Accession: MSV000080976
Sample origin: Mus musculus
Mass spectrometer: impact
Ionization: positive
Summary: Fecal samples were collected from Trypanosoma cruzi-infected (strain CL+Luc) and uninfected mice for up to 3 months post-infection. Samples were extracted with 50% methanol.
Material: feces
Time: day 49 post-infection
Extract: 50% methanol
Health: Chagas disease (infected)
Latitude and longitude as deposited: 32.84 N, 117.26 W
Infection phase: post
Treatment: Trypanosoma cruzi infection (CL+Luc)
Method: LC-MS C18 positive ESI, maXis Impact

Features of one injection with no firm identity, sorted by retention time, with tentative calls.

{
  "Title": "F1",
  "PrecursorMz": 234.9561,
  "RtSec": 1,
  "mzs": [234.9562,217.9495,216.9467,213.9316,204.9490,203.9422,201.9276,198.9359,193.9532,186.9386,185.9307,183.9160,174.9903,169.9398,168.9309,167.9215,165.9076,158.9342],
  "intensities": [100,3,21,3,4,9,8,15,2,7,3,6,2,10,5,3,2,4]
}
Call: Likely inorganic or metal-containing ion. Confidence 0.80.

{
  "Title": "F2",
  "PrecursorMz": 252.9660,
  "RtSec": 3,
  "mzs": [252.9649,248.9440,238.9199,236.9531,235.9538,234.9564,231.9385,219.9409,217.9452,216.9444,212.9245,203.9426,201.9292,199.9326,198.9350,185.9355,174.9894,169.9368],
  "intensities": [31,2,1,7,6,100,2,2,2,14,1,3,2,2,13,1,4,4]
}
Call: Likely inorganic or metal-containing ion. Confidence 0.80.

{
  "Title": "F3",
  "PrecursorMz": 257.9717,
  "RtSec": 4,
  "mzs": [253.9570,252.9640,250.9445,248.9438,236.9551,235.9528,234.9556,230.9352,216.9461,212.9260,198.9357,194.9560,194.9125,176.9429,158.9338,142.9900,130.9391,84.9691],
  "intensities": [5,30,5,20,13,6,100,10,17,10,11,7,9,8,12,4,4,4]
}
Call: Likely inorganic or metal-containing ion. Confidence 0.80.

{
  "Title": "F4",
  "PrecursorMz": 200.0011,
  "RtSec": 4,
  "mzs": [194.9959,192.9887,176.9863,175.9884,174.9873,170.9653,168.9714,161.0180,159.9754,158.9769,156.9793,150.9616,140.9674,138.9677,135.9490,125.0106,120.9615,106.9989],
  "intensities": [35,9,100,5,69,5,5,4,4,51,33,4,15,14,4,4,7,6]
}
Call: Likely inorganic or metal-containing ion. Confidence 0.80.

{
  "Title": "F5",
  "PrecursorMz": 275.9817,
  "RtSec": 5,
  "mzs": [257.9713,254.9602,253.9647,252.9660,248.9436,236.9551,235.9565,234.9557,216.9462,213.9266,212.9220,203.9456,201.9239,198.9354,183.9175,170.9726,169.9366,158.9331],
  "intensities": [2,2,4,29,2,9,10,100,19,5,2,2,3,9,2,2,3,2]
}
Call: Likely inorganic or metal-containing ion. Confidence 0.80.

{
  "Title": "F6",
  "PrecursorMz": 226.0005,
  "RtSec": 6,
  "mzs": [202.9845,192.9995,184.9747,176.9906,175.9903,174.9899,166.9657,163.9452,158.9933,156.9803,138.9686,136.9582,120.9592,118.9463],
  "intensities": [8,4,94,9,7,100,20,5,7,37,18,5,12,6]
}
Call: Likely inorganic or metal-containing ion. Confidence 0.80.

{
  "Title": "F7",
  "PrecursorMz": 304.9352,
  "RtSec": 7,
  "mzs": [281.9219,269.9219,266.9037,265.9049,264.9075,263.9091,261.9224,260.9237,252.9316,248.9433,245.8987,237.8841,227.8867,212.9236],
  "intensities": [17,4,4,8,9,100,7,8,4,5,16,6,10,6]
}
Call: Likely inorganic or metal-containing ion. Confidence 0.80.

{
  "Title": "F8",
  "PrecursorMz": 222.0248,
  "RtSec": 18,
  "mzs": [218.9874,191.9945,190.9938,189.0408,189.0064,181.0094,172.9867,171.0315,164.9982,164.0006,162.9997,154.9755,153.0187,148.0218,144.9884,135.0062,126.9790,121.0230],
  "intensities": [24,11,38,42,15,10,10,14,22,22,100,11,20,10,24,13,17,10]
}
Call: Reads as calcium adduct ion (CaC4H12N3O3S+). Confidence 0.64.

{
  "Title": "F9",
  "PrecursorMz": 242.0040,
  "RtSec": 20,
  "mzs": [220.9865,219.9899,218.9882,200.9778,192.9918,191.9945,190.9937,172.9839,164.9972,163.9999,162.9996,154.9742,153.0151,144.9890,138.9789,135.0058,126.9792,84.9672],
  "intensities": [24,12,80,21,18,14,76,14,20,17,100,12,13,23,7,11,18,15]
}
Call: Likely inorganic or metal-containing ion. Confidence 0.80.

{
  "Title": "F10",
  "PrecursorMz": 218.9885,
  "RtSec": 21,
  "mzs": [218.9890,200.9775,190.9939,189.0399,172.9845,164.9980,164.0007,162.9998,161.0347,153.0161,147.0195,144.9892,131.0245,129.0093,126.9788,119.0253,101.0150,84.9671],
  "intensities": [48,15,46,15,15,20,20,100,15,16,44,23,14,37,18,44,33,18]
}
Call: Losses from the precursor: H2O to 200.9775, CO to 190.9939, CH2O2 to 172.9845, C2H2O3 to 144.9892. Candidate ion formulas, none certain: C8H8ClO3S+, score 0.10. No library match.

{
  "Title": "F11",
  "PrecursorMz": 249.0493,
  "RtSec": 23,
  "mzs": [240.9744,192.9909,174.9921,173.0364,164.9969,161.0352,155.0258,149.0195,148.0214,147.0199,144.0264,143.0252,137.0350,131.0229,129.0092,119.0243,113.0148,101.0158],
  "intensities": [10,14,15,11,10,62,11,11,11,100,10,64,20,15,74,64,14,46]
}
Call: Reads as calcium adduct ion (CaC11H14N2Cl+). Confidence 0.58.

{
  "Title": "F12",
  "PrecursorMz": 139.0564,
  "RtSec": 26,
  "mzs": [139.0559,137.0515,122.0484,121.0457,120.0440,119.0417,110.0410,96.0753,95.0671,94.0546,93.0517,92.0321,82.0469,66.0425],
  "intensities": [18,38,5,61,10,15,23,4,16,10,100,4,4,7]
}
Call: Losses from the precursor: H2O to 121.0457, CO2 to 95.0671, CH2O2 to 93.0517. No formula scored well. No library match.

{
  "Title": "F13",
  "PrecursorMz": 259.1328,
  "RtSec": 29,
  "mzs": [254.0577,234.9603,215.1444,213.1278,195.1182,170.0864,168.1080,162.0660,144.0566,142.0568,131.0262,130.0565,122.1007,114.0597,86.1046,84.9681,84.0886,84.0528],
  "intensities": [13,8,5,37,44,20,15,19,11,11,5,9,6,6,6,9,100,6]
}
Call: Losses from the precursor: CH2O2 to 213.1278, CH2O2 + H2O to 195.1182. No formula scored well. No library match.

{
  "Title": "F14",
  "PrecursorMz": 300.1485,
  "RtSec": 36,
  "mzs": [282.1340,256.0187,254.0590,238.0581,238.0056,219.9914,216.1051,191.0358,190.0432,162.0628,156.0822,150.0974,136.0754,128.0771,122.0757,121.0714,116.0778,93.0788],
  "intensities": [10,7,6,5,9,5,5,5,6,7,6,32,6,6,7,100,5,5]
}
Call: Best ion formula, uncertain: C14H22NO6+. This scan alone may not settle the call.

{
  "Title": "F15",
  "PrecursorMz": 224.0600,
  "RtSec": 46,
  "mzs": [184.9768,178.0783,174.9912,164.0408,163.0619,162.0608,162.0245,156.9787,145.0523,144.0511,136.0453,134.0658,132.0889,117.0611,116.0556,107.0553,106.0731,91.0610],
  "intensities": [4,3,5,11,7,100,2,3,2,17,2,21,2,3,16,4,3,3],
  "label": ["","","","","","C6H12NO2S+ (loss of CH2O3)","","","","","","","","","","","",""]
}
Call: Best ion formula, uncertain: C7H14NO5S+. Another ion of the same compound would help confirm this. Confidence 0.64.

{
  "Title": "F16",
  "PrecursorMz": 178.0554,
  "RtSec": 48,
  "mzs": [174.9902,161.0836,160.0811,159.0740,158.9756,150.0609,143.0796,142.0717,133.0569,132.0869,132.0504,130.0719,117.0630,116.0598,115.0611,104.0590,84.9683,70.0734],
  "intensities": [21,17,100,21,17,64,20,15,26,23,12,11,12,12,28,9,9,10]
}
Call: Best ion formula, uncertain: C6H12NO3S+. This scan alone may not settle the call. Much of the strong signal is not assigned to this ion.

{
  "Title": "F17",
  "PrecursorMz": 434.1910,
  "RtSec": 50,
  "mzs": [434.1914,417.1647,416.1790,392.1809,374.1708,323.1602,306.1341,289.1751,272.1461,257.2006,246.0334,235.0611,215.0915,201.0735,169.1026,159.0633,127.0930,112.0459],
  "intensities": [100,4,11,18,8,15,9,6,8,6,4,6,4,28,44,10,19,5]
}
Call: Losses from the precursor: H2O to 416.1790, C2H2O to 392.1809, C2H4O2 to 374.1708. Small ions: 169.1026 C13H13+. No formula scored well. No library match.

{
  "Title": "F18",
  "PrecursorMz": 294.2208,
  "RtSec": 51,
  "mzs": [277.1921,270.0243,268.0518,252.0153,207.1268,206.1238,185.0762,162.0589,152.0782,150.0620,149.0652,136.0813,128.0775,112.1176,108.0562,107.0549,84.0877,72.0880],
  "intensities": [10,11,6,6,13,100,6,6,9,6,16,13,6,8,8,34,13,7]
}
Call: Best ion formula, uncertain: C16H28N3O2+. This scan alone may not settle the call. Much of the strong signal is not assigned to this ion.

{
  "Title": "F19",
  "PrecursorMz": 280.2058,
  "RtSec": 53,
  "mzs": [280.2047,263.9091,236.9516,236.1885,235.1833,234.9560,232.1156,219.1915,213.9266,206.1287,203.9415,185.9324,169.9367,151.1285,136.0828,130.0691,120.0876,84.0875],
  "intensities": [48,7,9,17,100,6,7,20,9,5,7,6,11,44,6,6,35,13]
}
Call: Best ion formula, uncertain: C15H26N3O2+.

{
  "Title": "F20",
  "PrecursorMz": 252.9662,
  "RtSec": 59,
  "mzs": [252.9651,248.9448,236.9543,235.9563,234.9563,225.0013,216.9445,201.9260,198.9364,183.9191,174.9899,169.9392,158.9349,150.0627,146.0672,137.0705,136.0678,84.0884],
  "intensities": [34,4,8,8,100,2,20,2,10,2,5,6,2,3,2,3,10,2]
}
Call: Likely inorganic or metal-containing ion. Confidence 0.80.

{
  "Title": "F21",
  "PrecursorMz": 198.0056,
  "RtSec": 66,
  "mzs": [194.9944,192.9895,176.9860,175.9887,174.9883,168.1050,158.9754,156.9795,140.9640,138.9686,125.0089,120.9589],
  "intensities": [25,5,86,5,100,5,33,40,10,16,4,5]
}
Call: Likely inorganic or metal-containing ion. Confidence 0.80.

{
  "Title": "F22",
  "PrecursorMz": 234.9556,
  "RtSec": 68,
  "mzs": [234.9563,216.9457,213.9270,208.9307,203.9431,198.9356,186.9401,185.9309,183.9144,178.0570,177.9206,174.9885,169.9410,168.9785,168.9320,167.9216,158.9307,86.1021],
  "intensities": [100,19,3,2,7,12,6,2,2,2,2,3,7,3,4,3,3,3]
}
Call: Likely inorganic or metal-containing ion. Confidence 0.80.

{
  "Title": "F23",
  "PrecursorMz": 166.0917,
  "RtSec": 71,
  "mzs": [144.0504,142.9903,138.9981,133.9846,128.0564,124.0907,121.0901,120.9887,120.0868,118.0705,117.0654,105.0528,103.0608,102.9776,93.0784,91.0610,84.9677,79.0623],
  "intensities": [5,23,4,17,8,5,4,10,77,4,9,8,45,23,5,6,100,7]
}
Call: Losses from the precursor: CH2O2 to 120.0868. No formula scored well. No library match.

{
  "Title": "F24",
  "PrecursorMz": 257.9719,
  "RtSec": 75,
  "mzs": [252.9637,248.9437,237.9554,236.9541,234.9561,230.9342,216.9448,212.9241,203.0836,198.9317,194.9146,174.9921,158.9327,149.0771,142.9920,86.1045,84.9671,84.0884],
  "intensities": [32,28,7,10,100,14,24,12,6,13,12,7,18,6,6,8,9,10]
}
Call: Likely inorganic or metal-containing ion. Confidence 0.80.

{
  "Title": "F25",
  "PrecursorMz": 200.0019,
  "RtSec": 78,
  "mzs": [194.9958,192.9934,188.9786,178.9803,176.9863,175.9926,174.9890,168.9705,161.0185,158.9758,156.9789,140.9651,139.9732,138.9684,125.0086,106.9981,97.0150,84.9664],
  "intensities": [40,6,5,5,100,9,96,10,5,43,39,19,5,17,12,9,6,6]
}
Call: Likely inorganic or metal-containing ion. Confidence 0.80.
